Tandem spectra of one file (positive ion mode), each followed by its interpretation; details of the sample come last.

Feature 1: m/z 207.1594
{"ions": {"73.065": [1000, "C4H9O+"],"84.960": 637,"91.055": [179, "C7H7+"],"59.050": [164, "C3H7O+"],"125.986": 162,"79.055": [160, "C6H7+"],"147.080": 144,"105.070": [137, "C8H9+"],"81.070": [123, "C6H9+"],"93.070": [117, "C7H9+"],"67.055": [115, "C5H7+"],"184.969": 113,"105.034": 107,"119.086": [99, "C9H11+ loss of CH12O4"],"203.030": 87,"95.049": [87, "C6H7O+"],"56.966": 85,"57.034": [83, "C3H5O+"],"107.049": 82,"117.070": 82,"185.987": 81,"81.034": [79, "C5H5O+"]}}
Best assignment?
Likely formula C10H22O4 ([M+H]+, ion C10H23O4+). tR 2.3 min.

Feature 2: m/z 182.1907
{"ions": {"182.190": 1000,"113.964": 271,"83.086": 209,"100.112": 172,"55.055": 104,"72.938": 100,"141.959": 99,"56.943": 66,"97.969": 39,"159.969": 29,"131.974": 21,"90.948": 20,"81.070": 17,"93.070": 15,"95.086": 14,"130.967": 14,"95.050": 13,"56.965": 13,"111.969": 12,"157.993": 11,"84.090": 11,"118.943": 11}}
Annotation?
Ion formula C12H24N+; adduct and structure open. tR 2.3 min.

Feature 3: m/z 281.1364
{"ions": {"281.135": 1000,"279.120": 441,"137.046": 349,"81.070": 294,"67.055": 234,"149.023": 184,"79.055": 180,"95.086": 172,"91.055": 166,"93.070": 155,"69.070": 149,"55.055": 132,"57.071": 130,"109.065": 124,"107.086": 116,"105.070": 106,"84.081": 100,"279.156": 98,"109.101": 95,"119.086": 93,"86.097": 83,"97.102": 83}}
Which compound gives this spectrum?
Low-mass fragments fit 119.086 C9H11+, 109.101 C8H13+, 109.065 C7H9O+, 107.086 C8H11+, 105.070 C8H9+, 97.102 C7H13+, 95.086 C7H11+, 93.070 C7H9+, 91.055 C7H7+, 86.097 C5H12N+, 84.081 C5H10N+, 81.070 C6H9+, 79.055 C6H7+, 69.070 C5H9+, 67.055 C5H7+, 57.071 C4H9+, 55.055 C4H7+. Often a marker: 91.055 (benzyl or tropylium), 86.097 (leucine or isoleucine immonium), 84.081 (lysine or pipecolate immonium); isomers are possible. No formula scored well. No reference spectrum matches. tR 2.3 min.

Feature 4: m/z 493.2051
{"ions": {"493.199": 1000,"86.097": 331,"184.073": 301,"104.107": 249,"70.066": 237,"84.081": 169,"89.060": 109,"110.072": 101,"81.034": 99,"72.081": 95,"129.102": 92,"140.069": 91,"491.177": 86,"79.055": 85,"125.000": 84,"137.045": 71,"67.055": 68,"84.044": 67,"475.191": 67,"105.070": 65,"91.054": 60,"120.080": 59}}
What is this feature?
Low-mass fragments fit 105.070 C8H9+, 104.107 C5H14NO+, 91.054 C7H7+, 89.060 C4H9O2+, 86.097 C5H12N+, 84.081 C5H10N+, 84.044 C4H6NO+, 81.034 C5H5O+, 79.055 C6H7+, 72.081 C4H10N+, 70.066 C4H8N+, 67.055 C5H7+. Often a marker: 104.107 (choline), 91.054 (benzyl or tropylium), 89.060 (polyethylene glycol unit); isomers are possible. No formula scored well. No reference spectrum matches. tR 2.3 min.

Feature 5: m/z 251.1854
{"ions": {"59.050": [1000, "C3H7O+"],"177.012": 210,"117.091": [165, "C6H13O2+"],"69.070": [150, "C5H9+"],"57.034": [99, "C3H5O+"],"81.070": [96, "C6H9+"],"67.055": [91, "C5H7+"],"79.055": [79, "C6H7+"],"91.055": [69, "C7H7+"],"95.086": [65, "C7H11+"],"56.966": 63,"93.070": [63, "C7H9+"],"105.070": [59, "C8H9+"],"137.046": 59,"55.055": [57, "C4H7+"],"161.099": 51,"233.119": 51,"95.050": [47, "C6H7O+"],"83.049": [44, "C5H7O+"]}}
Annotation?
Likely formula C12H26O5 ([M+H]+, ion C12H27O5+). This scan alone may not settle the call. tR 2.3 min.
Possible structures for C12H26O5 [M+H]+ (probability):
Tetrapropylene glycol, CC(O)COC(C)COC(C)COC(C)CO (0.27)
something else (0.73)

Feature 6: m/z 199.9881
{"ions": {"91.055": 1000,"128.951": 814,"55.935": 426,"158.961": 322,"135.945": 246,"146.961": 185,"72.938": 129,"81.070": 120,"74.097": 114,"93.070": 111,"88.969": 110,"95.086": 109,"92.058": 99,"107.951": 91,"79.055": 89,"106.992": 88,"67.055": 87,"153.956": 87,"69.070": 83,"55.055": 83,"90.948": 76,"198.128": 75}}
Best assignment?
Likely iron adduct ion: FeC5H8N2O3+. tR 2.3 min.

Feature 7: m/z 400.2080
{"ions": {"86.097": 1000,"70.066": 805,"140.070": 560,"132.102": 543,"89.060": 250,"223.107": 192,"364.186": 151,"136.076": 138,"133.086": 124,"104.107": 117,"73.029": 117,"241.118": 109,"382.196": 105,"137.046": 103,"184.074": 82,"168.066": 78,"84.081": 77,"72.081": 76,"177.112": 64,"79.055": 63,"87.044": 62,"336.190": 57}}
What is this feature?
Low-mass fragments fit 104.107 C5H14NO+, 89.060 C4H9O2+, 87.044 C4H7O2+, 86.097 C5H12N+, 84.081 C5H10N+, 79.055 C6H7+, 73.029 C3H5O2+, 72.081 C4H10N+, 70.066 C4H8N+. Often a marker: 89.060 (polyethylene glycol unit), 70.066 (proline immonium); isomers are possible. Ranked ion formulas (unconfirmed): C18H30N3O7+ (score 0.20, explains 88%). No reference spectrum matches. tR 2.3 min.

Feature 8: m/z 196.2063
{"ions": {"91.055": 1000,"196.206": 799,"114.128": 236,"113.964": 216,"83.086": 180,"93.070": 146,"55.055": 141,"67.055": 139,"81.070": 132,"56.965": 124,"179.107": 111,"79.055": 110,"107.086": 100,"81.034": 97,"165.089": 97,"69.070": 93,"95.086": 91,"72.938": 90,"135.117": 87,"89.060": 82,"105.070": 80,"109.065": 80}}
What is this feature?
Likely formula C13H25N ([M+H]+, ion C13H26N+). tR 2.3 min.

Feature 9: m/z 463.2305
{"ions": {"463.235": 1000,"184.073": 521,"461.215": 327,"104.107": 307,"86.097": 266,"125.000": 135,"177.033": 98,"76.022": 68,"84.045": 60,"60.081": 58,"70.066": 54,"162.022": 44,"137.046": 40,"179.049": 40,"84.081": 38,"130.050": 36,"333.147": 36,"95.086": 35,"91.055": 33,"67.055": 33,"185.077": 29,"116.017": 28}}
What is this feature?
Low-mass fragments fit 130.050 C5H8NO3+, 104.107 C5H14NO+, 95.086 C7H11+, 91.055 C7H7+, 86.097 C5H12N+, 84.081 C5H10N+, 84.045 C4H6NO+, 70.066 C4H8N+, 67.055 C5H7+, 60.081 C3H10N+. Often a marker: 104.107 (choline); isomers are possible. No formula scored well. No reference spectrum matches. tR 2.3 min.

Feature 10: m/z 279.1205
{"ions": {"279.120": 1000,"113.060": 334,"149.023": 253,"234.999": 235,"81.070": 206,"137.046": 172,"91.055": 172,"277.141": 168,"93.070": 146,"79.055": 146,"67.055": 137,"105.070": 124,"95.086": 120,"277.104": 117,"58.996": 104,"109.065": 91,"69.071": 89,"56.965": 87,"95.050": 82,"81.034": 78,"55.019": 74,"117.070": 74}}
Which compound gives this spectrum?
Low-mass fragments fit 117.070 C9H9+, 113.060 C6H9O2+, 109.065 C7H9O+, 105.070 C8H9+, 95.086 C7H11+, 95.050 C6H7O+, 93.070 C7H9+, 91.055 C7H7+, 81.070 C6H9+, 81.034 C5H5O+, 79.055 C6H7+, 69.071 C5H9+, 67.055 C5H7+, 55.019 C3H3O+. Often a marker: 91.055 (benzyl or tropylium); isomers are possible. No formula scored well. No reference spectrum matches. tR 2.3 min.

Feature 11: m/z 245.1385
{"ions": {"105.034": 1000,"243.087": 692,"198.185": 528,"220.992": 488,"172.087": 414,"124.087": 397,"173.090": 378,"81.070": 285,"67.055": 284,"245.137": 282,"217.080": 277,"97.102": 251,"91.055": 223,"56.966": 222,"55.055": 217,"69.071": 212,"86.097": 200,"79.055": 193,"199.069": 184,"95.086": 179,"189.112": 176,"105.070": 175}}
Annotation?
Low-mass fragments fit 172.087 C10H10N3+, 124.087 C6H10N3+, 97.102 C7H13+, 95.086 C7H11+, 86.097 C5H12N+, 81.070 C6H9+, 79.055 C6H7+, 69.071 C5H9+, 67.055 C5H7+, 55.055 C4H7+. Often a marker: 86.097 (leucine or isoleucine immonium); isomers are possible. No formula scored well. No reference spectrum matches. tR 2.3 min.

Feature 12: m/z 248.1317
{"ions": {"159.084": [1000, "C8H15OS+ loss of C3H7NO2"],"122.027": [645, "C3H8NO2S+"],"127.112": [414, "C8H15O+"],"124.087": 323,"67.055": [253, "C5H7+"],"109.101": [166, "C8H13+"],"55.055": [137, "C4H7+"],"248.131": [136, "precursor"],"69.070": [125, "C5H9+"],"57.034": [124, "C3H5O+"],"111.044": [119, "C6H7O2+"],"89.006": [117, "C3H5OS+"],"81.070": [110, "C6H9+"],"115.076": [107, "C6H11O2+"],"79.055": [94, "C6H7+"],"76.022": [93, "C2H6NS+"],"91.055": [89, "C7H7+"],"160.087": 83,"137.046": 79,"83.050": [74, "C5H7O+"],"105.070": [67, "C8H9+"],"226.045": 63}}
Identity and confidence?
Ion formula probably C11H22NO3S+. tR 2.3 min.

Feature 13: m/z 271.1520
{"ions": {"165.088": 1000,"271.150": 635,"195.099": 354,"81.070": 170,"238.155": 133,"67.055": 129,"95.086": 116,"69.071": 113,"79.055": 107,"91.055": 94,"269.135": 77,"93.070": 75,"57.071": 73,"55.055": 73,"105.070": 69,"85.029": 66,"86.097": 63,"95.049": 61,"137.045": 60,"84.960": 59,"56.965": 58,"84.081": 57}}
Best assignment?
Low-mass fragments fit 105.070 C8H9+, 95.086 C7H11+, 93.070 C7H9+, 91.055 C7H7+, 86.097 C5H12N+, 84.081 C5H10N+, 81.070 C6H9+, 79.055 C6H7+, 69.071 C5H9+, 67.055 C5H7+, 57.071 C4H9+, 55.055 C4H7+. No formula scored well. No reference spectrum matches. tR 2.3 min.

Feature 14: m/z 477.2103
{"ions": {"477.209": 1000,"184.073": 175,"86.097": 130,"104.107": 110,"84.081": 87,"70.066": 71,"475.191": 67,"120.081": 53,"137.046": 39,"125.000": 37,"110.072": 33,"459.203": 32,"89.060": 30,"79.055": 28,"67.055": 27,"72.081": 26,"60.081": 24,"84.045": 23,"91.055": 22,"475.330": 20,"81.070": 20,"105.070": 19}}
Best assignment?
Low-mass fragments fit 120.081 C8H10N+, 110.072 C5H8N3+, 105.070 C8H9+, 104.107 C5H14NO+, 91.055 C7H7+, 89.060 C4H9O2+, 86.097 C5H12N+, 84.081 C5H10N+, 84.045 C4H6NO+, 81.070 C6H9+, 79.055 C6H7+, 72.081 C4H10N+, 70.066 C4H8N+, 67.055 C5H7+, 60.081 C3H10N+. Often a marker: 120.081 (phenylalanine immonium), 110.072 (histidine immonium), 104.107 (choline); isomers are possible. No formula scored well. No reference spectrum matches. tR 2.3 min.

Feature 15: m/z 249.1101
{"ions": {"249.110": [1000, "precursor"],"124.087": 662,"159.083": 427,"59.050": [412, "C3H7O+"],"91.055": [311, "C7H7+"],"67.055": [277, "C5H7+"],"79.055": [273, "C6H7+"],"122.027": 254,"226.045": 248,"81.070": [236, "C6H9+"],"105.070": [227, "C8H9+"],"69.071": [208, "C5H9+"],"127.112": [204, "C8H15O+"],"129.070": [182, "C10H9+"],"56.966": 180,"93.070": [180, "C7H9+"],"55.055": [180, "C4H7+"],"131.086": [172, "C10H11+"],"117.070": [168, "C9H9+"],"105.034": [159, "C7H5O+"],"107.049": [154, "C7H7O+"],"81.034": [149, "C5H5O+"]}}
What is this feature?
Ion formula probably C12H18NaO4+. This scan alone may not settle the call. tR 2.3 min.

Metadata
Instrument: Q Exactive
Preparation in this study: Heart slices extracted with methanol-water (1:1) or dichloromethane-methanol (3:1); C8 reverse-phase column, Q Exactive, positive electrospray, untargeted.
Run type: pooled QC
Method: C8 column, positive mode, Q Exactive
Data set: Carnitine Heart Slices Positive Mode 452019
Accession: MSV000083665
